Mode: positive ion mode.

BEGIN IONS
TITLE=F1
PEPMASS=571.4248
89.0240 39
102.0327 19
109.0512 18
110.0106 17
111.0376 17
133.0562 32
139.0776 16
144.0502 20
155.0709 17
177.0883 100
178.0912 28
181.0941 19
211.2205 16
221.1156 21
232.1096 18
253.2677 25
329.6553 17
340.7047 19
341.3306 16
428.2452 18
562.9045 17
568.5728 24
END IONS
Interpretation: Fragments with one fitting formula: 155.0709 C8H11O3+, 89.0240 C3H5O3+. RT = 7.3 min

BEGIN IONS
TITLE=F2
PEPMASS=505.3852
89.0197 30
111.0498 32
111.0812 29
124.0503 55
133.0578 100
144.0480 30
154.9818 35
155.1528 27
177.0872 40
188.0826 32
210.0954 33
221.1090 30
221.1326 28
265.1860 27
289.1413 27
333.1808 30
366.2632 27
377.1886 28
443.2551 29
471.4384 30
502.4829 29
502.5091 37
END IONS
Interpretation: Fragments with one fitting formula: 111.0812 C7H11O+. RT = 7.4 min

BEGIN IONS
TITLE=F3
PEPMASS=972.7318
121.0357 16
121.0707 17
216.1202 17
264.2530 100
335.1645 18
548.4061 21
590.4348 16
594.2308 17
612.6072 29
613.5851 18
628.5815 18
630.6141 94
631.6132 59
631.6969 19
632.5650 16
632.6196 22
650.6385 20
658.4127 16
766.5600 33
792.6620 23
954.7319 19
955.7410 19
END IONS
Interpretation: Ion formula probably C54H102NO13+. RT = 7.7 min

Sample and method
Organism or sample type: Homo sapiens
Acquired on: maXis
Method: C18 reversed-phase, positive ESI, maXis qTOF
Material: sputum
Title: Cross Sectional CF Sputum Samples
